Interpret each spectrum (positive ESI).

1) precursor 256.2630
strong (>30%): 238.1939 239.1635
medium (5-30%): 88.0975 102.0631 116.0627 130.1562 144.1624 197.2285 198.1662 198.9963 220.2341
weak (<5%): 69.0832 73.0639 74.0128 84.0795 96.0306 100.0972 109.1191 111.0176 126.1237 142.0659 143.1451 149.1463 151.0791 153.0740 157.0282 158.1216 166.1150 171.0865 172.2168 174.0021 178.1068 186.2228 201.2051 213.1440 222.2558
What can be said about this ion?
Best ion formula, uncertain: C16H34NO+. A better scan would help confirm this. Much of the strong signal is not assigned to this ion. Observed at 29.9 min.

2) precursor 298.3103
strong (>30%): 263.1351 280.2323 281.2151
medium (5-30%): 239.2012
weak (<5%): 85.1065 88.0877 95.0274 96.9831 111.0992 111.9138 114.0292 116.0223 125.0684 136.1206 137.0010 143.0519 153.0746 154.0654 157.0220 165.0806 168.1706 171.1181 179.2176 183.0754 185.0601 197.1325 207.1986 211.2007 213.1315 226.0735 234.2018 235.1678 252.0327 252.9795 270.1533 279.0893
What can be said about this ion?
Best ion formula, uncertain: C19H40NO+. Much of the strong signal is not assigned to this ion. Observed at 29.8 min.

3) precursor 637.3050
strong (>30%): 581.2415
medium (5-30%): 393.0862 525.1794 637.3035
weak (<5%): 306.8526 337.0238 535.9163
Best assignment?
Candidate ion formulas, none certain: C29H49O15+ (90% of fragment height). Top candidate: [M+H]+ of C29H48O15. If C29H49O15+: peaks explained: 581.2415 C25H41O15+, 525.1794 C21H33O15+, 393.0862 C11H21O15+. Precursor loses C4H8 to 581.2415. Observed at 29.6 min.

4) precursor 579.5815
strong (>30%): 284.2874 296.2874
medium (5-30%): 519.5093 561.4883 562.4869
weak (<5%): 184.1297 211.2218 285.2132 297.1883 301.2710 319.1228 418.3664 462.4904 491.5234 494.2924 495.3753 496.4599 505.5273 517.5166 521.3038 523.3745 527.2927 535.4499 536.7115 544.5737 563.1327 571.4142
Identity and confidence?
Best ion formula, uncertain: C37H75N2O2+. Much of the strong signal is not assigned to this ion. Observed at 29.7 min.

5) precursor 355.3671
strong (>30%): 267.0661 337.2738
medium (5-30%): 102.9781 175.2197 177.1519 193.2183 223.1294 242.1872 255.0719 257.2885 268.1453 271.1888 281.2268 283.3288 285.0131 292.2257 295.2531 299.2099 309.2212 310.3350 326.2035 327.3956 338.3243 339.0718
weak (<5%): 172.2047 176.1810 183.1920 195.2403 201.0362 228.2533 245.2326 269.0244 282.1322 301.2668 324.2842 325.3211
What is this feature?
Likely siloxane background ion. A better scan would help confirm this. Confidence 0.93. Observed at 30.2 min.

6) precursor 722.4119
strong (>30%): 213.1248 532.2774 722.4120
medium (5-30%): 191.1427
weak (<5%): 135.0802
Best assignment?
[M+Na]+ of C42H57N3O6; best candidate, uncertain: Antioxidant TH-1790, Cc1cc(C(C)(C)C)c(O)c(C)c1Cn1c(=O)n(Cc2c(C)cc(C(C)(C)C)c(O)c2C)c(=O)n(Cc2c(C)cc(C(C)(C)C)c(O)c2C)c1=O. Likely class: Benzene and substituted derivatives. Confidence 0.57. Observed at 30.1 min.
Peak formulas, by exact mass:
- 191.1427: C13H19O+
- 213.1248: C13H18NaO+
- 532.2774: C29H39N3NaO5+ (loss of C13H18O)
- 722.4120: C42H57N3NaO6+ (precursor)
Chance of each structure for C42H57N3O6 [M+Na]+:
- Antioxidant TH-1790, Cc1cc(C(C)(C)C)c(O)c(C)c1Cn1c(=O)n(Cc2c(C)cc(C(C)(C)C)c(O)c2C)c(=O)n(Cc2c(C)cc(C(C)(C)C)c(O)c2C)c1=O 0.57
- CCc1cc(Cn2c(=O)n(Cc3cc(CC)c(O)c(C(C)(C)C)c3)c(=O)n(Cc3cc(CC)c(O)c(C(C)(C)C)c3)c2=O)cc(C(C)(C)C)c1O 0.04
- CC(C)c1cc(Cn2c(=O)n(Cc3cc(C(C)C)c(O)c(C(C)C)c3)c(=O)n(Cc3cc(C(C)C)c(O)c(C(C)C)c3)c2=O)cc(C(C)C)c1O 0.04
- none of these 0.35

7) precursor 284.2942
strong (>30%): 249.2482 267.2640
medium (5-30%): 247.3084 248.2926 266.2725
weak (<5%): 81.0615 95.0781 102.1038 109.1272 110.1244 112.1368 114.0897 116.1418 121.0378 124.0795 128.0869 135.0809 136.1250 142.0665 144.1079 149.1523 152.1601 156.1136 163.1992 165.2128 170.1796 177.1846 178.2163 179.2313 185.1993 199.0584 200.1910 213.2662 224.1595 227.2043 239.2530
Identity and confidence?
Best ion formula, uncertain: C18H38NO+. Observed at 29.9 min.

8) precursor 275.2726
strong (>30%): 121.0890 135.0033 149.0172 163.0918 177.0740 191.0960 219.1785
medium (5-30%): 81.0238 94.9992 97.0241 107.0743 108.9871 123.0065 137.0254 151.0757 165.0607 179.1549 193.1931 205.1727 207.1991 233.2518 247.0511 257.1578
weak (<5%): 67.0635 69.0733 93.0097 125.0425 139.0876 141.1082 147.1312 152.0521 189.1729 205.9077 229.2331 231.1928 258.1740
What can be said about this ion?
Composition C20H35+; not identified further. A better scan would help confirm this. Much of the strong signal is not assigned to this ion. Observed at 30.0 min.

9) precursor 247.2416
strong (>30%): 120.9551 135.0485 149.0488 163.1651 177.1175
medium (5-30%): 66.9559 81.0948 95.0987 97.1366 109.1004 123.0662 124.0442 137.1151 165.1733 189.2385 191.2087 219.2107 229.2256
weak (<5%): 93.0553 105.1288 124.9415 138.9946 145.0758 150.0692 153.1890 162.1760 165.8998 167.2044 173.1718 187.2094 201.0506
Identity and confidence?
Composition C18H31+; not identified further. A better scan would help confirm this. Much of the strong signal is not assigned to this ion. Observed at 29.5 min.

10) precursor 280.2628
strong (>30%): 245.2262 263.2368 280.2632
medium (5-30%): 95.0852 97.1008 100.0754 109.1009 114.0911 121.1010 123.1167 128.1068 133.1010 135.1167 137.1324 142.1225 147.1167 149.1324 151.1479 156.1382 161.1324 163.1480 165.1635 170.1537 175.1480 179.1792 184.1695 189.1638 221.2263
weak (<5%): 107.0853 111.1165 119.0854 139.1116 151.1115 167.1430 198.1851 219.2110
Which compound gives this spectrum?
A weak lead: FA 18:2 amide, C18H33NO, [M+H]+. Confidence 0.62. Observed at 29.9 min.
Peak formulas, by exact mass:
- 95.0852: C7H11+ (loss of C11H23NO)
- 97.1008: C7H13+ (loss of C11H21NO)
- 100.0754: C5H10NO+ (loss of C13H24)
- 107.0853: C8H11+ (loss of C10H23NO)
- 109.1009: C8H13+ (loss of C10H21NO)
- 114.0911: C6H12NO+ (loss of C12H22)
- 119.0854: C9H11+ (loss of C9H23NO)
- 121.1010: C9H13+ (loss of C9H21NO)
- 123.1167: C9H15+ (loss of C9H19NO)
- 128.1068: C7H14NO+ (loss of C11H20)
- 133.1010: C10H13+ (loss of C8H21NO)
- 135.1167: C10H15+ (loss of C8H19NO)
- 137.1324: C10H17+ (loss of C8H17NO)
- 142.1225: C8H16NO+ (loss of C10H18)
- 147.1167: C11H15+ (loss of C7H19NO)
- 149.1324: C11H17+ (loss of C7H17NO)
- 151.1479: C11H19+ (loss of C7H15NO)
- 156.1382: C9H18NO+ (loss of C9H16)
- 163.1480: C12H19+ (loss of C6H15NO)
- 165.1635: C12H21+ (loss of C6H13NO)
- 167.1430: C11H19O+ (loss of C7H15N)
- 170.1537: C10H20NO+ (loss of C8H14)
- 179.1792: C13H23+ (loss of C5H11NO)
- 184.1695: C11H22NO+ (loss of C7H12)
- 198.1851: C12H24NO+ (loss of C6H10)
- 219.2110: C16H27+ (loss of C2H7NO)
- 221.2263: C16H29+ (loss of C2H5NO)
- 245.2262: C18H29+ (loss of H2O + NH3)
- 263.2368: C18H31O+ (loss of NH3)
- 280.2632: C18H34NO+ (precursor)

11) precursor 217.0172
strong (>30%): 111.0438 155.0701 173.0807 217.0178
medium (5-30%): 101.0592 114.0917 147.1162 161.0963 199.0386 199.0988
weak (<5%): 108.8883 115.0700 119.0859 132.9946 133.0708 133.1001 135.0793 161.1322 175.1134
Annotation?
Fragments with one fitting formula: 111.0438 C6H7O2+. Observed at 29.2 min.

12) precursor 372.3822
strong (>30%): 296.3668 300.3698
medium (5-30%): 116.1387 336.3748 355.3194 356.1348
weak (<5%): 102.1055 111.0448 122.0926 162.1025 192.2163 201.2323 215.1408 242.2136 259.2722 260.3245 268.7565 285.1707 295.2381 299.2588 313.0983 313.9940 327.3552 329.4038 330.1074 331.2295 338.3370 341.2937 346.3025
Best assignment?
Composition C23H50NO2+; not identified further. A better scan would help confirm this. Observed at 29.3 min.

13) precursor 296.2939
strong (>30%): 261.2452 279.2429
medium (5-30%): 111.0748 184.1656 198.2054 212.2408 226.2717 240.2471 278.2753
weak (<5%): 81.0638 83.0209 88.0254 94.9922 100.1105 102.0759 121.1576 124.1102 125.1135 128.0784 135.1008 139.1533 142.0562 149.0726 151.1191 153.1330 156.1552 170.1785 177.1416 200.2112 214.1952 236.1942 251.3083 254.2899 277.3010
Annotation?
Composition C19H38NO+; not identified further. A better scan would help confirm this. Much of the strong signal is not assigned to this ion. Observed at 29.9 min.

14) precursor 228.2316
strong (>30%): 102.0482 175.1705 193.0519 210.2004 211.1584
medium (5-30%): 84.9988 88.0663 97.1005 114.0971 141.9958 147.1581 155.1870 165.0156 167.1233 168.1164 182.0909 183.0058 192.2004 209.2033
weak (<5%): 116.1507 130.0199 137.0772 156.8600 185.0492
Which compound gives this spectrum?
Best ion formula, uncertain: C14H30NO+. A better scan would help confirm this. Much of the strong signal is not assigned to this ion. Observed at 29.5 min.

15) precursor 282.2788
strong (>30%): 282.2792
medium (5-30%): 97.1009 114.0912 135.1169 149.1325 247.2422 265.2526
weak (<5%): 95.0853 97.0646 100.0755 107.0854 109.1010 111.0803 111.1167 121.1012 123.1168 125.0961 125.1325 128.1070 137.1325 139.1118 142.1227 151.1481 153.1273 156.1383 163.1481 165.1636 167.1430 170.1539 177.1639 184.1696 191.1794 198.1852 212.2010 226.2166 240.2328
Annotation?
A weak lead: FA 18:1 amide, C18H35NO, [M+H]+. Confidence 0.58. Observed at 29.6 min.
Peak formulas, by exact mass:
- 95.0853: C7H11+ (loss of C11H25NO)
- 97.0646: C6H9O+ (loss of C12H27N)
- 97.1009: C7H13+ (loss of C11H23NO)
- 100.0755: C5H10NO+ (loss of C13H26)
- 107.0854: C8H11+ (loss of C10H25NO)
- 109.1010: C8H13+ (loss of C10H23NO)
- 111.0803: C7H11O+ (loss of C11H25N)
- 111.1167: C8H15+ (loss of C10H21NO)
- 114.0912: C6H12NO+ (loss of C12H24)
- 121.1012: C9H13+ (loss of C9H23NO)
- 123.1168: C9H15+ (loss of C9H21NO)
- 125.0961: C8H13O+ (loss of C10H23N)
- 125.1325: C9H17+ (loss of C9H19NO)
- 128.1070: C7H14NO+ (loss of C11H22)
- 135.1169: C10H15+ (loss of C8H21NO)
- 137.1325: C10H17+ (loss of C8H19NO)
- 139.1118: C9H15O+ (loss of C9H21N)
- 142.1227: C8H16NO+ (loss of C10H20)
- 149.1325: C11H17+ (loss of C7H19NO)
- 151.1481: C11H19+ (loss of C7H17NO)
- 153.1273: C10H17O+ (loss of C8H19N)
- 156.1383: C9H18NO+ (loss of C9H18)
- 165.1636: C12H21+ (loss of C6H15NO)
- 167.1430: C11H19O+ (loss of C7H17N)
- 170.1539: C10H20NO+ (loss of C8H16)
- 184.1696: C11H22NO+ (loss of C7H14)
- 198.1852: C12H24NO+ (loss of C6H12)
- 212.2010: C13H26NO+ (loss of C5H10)
- 226.2166: C14H28NO+ (loss of C4H8)
- 240.2328: C15H30NO+ (loss of C3H6)
- 247.2422: C18H31+ (loss of H2O + NH3)
- 265.2526: C18H33O+ (loss of NH3)
- 282.2792: C18H36NO+ (precursor)

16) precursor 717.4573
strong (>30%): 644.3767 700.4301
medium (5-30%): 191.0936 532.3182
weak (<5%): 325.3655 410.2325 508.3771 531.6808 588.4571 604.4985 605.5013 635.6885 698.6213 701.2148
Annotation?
Likely Antioxidant TH-1790, Cc1cc(C(C)(C)C)c(O)c(C)c1Cn1c(=O)n(Cc2c(C)cc(C(C)(C)C)c(O)c2C)c(=O)n(Cc2c(C)cc(C(C)(C)C)c(O)c2C)c1=O (C42H57N3O6, [M+NH4]+). A better scan would help confirm this. Confidence 0.76. Observed at 30.1 min.
Peak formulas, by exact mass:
- 191.0936: C11H13NO2+•
- 700.4301: C42H58N3O6+ (loss of NH3)
Chance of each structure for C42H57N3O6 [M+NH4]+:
- Antioxidant TH-1790, Cc1cc(C(C)(C)C)c(O)c(C)c1Cn1c(=O)n(Cc2c(C)cc(C(C)(C)C)c(O)c2C)c(=O)n(Cc2c(C)cc(C(C)(C)C)c(O)c2C)c1=O 0.76
- none of these 0.24

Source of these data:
Sample origin: Homo sapiens
MS platform: LTQ Orbitrap Velos
Study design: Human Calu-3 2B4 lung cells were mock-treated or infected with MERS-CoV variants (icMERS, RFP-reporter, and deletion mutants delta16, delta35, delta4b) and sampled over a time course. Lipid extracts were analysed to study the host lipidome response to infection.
Material: Calu-3 2B4 cells
Method: lipidomics, positive mode
Time: 12 hours
Treatment: MERS-CoV delta4b mutant infection
Title: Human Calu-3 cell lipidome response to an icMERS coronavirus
